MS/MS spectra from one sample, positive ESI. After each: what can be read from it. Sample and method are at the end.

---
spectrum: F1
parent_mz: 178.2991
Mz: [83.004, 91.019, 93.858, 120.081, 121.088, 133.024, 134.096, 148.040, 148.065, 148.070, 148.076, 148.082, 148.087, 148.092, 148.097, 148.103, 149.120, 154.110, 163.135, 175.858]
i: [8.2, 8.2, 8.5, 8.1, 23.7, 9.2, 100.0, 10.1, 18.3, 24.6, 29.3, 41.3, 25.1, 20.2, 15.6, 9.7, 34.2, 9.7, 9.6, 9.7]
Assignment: Unassigned. Retention 992 s.

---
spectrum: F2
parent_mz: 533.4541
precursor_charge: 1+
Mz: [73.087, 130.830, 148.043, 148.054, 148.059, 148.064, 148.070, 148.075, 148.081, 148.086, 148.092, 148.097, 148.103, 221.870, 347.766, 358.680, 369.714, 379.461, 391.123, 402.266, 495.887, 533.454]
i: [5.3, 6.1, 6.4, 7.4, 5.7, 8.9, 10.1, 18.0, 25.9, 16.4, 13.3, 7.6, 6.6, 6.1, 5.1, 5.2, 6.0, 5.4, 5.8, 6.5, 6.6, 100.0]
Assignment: Unknown. Retention 999 s.

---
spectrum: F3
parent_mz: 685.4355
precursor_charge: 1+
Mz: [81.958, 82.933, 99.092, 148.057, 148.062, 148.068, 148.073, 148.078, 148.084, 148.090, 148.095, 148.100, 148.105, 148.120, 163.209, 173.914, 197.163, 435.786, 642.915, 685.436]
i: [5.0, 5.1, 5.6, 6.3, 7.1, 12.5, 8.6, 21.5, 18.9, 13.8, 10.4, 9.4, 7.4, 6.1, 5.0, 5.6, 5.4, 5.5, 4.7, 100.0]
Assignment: Best ion formula, uncertain: C42H63NaO4P+. Another ion of the same compound would help confirm this. Retention 1001 s.

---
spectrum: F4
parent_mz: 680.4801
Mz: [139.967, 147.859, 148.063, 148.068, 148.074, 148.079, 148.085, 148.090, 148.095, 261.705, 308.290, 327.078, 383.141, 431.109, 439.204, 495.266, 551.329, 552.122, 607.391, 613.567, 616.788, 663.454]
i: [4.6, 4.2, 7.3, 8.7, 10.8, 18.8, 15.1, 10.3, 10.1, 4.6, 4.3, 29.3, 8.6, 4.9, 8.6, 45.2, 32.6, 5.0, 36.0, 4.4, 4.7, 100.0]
ann: [null, null, null, null, null, null, null, null, null, null, null, "C18H16O4P+", "C22H24O4P+", null, null, "C30H40O4P+", "C34H48O4P+", null, "C38H56O4P+ (loss of C4H11N)", null, null, "C42H64O4P+ (loss of NH3)"]
Assignment: [M+NH4]+ of C42H63O4P; best candidate, uncertain: Tris(2,4-di-tert-butylphenyl)phosphate, CC(C)(C)c1ccc(OP(=O)(Oc2ccc(C(C)(C)C)cc2C(C)(C)C)Oc2ccc(C(C)(C)C)cc2C(C)(C)C)c(C(C)(C)C)c1. Confidence 0.69. Retention 1002 s.
Possible structures for C42H63O4P [M+NH4]+ (probability): Tris(2,4-di-tert-butylphenyl)phosphate, CC(C)(C)c1ccc(OP(=O)(Oc2ccc(C(C)(C)C)cc2C(C)(C)C)Oc2ccc(C(C)(C)C)cc2C(C)(C)C)c(C(C)(C)C)c1: 0.69; tris(3,5-ditert-butylphenyl) phosphate, CC(C)(C)c1cc(OP(=O)(Oc2cc(C(C)(C)C)cc(C(C)(C)C)c2)Oc2cc(C(C)(C)C)cc(C(C)(C)C)c2)cc(C(C)(C)C)c1: 0.04; other: 0.27

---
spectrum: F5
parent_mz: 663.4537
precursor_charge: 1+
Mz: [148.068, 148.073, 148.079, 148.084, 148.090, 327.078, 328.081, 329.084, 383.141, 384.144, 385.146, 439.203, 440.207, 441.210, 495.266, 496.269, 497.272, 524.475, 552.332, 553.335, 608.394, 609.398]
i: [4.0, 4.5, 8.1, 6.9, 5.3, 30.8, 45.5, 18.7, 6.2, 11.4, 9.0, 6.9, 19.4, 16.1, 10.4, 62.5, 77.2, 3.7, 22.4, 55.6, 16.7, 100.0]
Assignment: Likely formula C42H63O4P ([M+H]+, ion C42H64O4P+). Much of the strong signal is not assigned to this ion. Retention 1006 s.

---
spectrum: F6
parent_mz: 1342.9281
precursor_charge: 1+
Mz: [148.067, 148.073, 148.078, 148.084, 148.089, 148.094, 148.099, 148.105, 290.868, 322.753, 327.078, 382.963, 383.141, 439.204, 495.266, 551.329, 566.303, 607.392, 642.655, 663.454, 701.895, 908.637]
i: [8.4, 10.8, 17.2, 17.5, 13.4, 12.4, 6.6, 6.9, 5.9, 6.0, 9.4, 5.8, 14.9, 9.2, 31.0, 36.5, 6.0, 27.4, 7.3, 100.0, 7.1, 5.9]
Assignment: Best ion formula, uncertain: C84H130NO8P2+. Another ion of the same compound would help confirm this. Much of the strong signal is not assigned to this ion. Retention 1008 s.

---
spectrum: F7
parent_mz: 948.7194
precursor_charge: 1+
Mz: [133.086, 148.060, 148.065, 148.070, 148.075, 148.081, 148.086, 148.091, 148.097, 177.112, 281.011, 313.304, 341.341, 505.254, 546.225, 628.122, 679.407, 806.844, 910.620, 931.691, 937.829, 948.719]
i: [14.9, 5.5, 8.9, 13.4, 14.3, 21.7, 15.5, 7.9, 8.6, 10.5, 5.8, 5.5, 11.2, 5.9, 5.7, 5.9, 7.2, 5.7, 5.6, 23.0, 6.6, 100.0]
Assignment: Losses from the precursor: NH3 to 931.691. By mass alone: 133.086 C6H13O3+. Retention 1011 s.

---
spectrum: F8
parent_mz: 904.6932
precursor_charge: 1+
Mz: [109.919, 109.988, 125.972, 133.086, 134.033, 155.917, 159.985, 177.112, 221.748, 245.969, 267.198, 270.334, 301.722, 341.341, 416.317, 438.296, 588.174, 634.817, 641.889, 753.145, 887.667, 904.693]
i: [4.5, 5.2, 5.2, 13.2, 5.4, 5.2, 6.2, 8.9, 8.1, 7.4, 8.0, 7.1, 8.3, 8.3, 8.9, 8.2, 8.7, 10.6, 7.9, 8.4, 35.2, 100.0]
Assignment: Best ion formula, uncertain: C46H98NO15+. The call may need more than this one scan. Retention 1011 s.

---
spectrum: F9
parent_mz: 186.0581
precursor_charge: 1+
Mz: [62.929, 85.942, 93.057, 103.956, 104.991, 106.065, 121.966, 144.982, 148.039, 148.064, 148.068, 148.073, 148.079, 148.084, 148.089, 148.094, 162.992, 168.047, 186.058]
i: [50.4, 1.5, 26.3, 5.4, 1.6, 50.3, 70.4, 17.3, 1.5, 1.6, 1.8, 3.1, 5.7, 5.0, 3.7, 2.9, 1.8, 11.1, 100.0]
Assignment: Reads as metal adduct ion. Confidence 0.51. Retention 1011 s.

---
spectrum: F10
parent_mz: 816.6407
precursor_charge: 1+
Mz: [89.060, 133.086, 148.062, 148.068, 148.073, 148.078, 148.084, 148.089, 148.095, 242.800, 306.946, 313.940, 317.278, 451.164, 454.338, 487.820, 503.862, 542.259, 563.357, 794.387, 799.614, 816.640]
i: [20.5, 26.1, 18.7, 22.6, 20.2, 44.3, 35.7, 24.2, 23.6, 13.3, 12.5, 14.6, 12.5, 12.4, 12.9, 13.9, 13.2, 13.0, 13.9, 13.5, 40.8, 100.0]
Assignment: Best ion formula, uncertain: C42H90NO13+. A better scan would help confirm this. Much of the strong signal is not assigned to this ion. Retention 1013 s.

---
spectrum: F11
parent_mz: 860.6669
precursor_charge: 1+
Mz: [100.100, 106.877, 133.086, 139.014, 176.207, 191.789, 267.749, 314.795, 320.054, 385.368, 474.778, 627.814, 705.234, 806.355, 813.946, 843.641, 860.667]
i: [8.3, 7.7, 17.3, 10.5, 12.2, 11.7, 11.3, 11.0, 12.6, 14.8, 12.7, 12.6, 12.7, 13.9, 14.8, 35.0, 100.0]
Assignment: Losses from the precursor: NH3 to 843.641. By mass alone: 139.014 C5H3N2O3+, 133.086 C6H13O3+. Retention 1013 s.

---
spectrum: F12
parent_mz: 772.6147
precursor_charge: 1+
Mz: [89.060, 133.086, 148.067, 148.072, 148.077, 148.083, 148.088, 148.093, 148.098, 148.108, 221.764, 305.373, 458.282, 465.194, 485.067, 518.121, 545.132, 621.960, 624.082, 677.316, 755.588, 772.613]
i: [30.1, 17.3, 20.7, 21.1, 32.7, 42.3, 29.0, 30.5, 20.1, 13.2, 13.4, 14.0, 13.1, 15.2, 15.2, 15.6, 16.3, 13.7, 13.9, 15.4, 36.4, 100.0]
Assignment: Losses from the precursor: NH3 to 755.588. By mass alone: 148.108 C5H14N3O2+, 133.086 C6H13O3+, 89.060 C4H9O2+. Retention 1014 s.

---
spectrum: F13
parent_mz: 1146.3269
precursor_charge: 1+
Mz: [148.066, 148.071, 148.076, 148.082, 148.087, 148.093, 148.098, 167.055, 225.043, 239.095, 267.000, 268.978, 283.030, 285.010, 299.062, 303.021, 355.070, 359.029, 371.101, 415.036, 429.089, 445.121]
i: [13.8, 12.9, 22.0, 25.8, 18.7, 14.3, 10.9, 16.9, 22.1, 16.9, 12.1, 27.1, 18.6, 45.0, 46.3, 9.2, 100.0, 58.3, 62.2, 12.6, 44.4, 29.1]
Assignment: Reads as siloxane background ion. A better scan would help confirm this. Confidence 0.93. Retention 1019 s.

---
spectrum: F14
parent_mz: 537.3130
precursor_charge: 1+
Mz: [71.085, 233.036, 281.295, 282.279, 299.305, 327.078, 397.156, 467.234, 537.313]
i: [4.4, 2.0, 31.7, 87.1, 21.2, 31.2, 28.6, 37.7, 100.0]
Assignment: Best ion formula, uncertain: C33H46O4P+. Retention 1019 s.

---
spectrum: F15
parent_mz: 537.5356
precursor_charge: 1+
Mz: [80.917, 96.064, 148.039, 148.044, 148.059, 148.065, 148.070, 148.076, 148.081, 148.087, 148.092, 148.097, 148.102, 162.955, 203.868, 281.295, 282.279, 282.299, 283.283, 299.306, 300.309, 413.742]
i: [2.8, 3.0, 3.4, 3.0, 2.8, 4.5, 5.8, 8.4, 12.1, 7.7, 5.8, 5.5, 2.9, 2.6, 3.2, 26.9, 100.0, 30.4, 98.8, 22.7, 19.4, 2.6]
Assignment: Likely formula C34H68N2O2 ([M+H]+, ion C34H69N2O2+). Much of the strong signal is not assigned to this ion. Retention 1023 s.

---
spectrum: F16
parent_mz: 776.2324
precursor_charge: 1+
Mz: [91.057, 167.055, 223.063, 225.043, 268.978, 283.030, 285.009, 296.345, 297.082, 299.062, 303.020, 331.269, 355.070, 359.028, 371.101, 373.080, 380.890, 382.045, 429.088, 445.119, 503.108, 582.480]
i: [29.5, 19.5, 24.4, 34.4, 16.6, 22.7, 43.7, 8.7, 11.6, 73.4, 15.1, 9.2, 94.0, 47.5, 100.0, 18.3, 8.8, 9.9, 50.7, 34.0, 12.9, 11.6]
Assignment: Reads as siloxane background ion. Confidence 0.95. Retention 1028 s.

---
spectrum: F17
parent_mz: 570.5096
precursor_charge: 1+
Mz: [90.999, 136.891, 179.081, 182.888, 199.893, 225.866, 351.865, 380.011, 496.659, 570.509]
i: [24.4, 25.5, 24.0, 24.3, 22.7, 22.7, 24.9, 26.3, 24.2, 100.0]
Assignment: Reads as inorganic or metal-containing ion. Confidence 0.65. Retention 1033 s.

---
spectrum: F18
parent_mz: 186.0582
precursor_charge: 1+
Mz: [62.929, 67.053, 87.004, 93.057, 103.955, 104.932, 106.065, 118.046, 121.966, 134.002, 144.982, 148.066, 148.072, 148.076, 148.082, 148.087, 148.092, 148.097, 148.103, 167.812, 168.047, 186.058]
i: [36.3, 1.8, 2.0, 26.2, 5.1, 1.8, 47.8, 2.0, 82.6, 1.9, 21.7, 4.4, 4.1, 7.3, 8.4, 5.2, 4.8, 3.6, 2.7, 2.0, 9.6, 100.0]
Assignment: Reads as metal adduct ion. Confidence 0.51. Retention 1049 s.

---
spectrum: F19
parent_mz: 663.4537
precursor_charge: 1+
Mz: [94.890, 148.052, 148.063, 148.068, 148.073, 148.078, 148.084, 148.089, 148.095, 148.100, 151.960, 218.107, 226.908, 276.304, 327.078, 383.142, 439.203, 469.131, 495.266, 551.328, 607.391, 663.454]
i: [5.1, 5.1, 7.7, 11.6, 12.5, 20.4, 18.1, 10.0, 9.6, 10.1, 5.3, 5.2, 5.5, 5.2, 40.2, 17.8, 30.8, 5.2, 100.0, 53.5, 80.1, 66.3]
ann: [null, null, null, null, null, null, null, null, null, null, null, null, null, null, "C18H16O4P+", null, "C26H32O4P+", null, "C30H40O4P+", "C34H48O4P+", "C38H56O4P+ (loss of C4H8)", "precursor"]
Assignment: [M+H]+ of C42H63O4P; a weak lead is Tris(2,4-di-tert-butylphenyl)phosphate, CC(C)(C)c1ccc(OP(=O)(Oc2ccc(C(C)(C)C)cc2C(C)(C)C)Oc2ccc(C(C)(C)C)cc2C(C)(C)C)c(C(C)(C)C)c1 or something close to it. Class: Organic phosphoric acids and derivatives. Confidence 0.64. Retention 1050 s.
Possible structures for C42H63O4P [M+H]+ (probability): Tris(2,4-di-tert-butylphenyl)phosphate, CC(C)(C)c1ccc(OP(=O)(Oc2ccc(C(C)(C)C)cc2C(C)(C)C)Oc2ccc(C(C)(C)C)cc2C(C)(C)C)c(C(C)(C)C)c1: 0.29; tris(3,5-ditert-butylphenyl) phosphate, CC(C)(C)c1cc(OP(=O)(Oc2cc(C(C)(C)C)cc(C(C)(C)C)c2)Oc2cc(C(C)(C)C)cc(C(C)(C)C)c2)cc(C(C)(C)C)c1: 0.08; tris(2,5-ditert-butylphenyl) phosphate, CC(C)(C)c1ccc(C(C)(C)C)c(OP(=O)(Oc2cc(C(C)(C)C)ccc2C(C)(C)C)Oc2cc(C(C)(C)C)ccc2C(C)(C)C)c1: 0.06; tris[2-(2,4,4-trimethylpentan-2-yl)phenyl] phosphate, CC(C)(C)CC(C)(C)c1ccccc1OP(=O)(Oc1ccccc1C(C)(C)CC(C)(C)C)Oc1ccccc1C(C)(C)CC(C)(C)C: 0.04; other: 0.53

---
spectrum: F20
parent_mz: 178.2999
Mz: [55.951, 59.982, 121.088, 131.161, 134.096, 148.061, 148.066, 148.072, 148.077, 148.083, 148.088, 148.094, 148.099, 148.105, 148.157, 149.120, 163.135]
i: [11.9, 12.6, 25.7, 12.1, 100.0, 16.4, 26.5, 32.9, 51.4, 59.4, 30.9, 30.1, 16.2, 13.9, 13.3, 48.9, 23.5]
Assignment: No annotation. Retention 1057 s.

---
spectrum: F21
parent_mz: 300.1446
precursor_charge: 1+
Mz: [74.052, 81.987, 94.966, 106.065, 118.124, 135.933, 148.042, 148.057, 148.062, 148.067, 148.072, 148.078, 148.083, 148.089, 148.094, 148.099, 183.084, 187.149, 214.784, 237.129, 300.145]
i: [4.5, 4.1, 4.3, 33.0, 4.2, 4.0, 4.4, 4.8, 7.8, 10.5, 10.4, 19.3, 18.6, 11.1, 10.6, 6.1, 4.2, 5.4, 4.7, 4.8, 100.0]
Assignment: By mass alone: 106.065 C7H8N+. Retention 1061 s.

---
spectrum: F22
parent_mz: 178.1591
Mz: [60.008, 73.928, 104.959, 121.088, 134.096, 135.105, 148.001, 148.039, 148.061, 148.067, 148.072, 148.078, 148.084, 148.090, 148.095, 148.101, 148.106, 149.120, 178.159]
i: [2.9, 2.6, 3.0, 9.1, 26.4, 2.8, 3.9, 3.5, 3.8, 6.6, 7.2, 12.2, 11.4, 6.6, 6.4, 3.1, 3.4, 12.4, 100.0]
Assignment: Likely formula C12H19N ([M+H]+, ion C12H20N+). Retention 1077 s.

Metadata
Sample origin: Escherichia coli
MS platform: Orbitrap Fusion Lumos
Preparation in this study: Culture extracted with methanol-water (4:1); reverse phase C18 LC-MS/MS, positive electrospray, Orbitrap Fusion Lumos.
Bile acid set: unconjugated (CD)
Method: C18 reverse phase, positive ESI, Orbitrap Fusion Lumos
Material: bacterial culture
Strain: BL21(DE3)
Genotype: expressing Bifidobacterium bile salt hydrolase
Extract: methanol-water (4:1)
Treatment: untreated
Title: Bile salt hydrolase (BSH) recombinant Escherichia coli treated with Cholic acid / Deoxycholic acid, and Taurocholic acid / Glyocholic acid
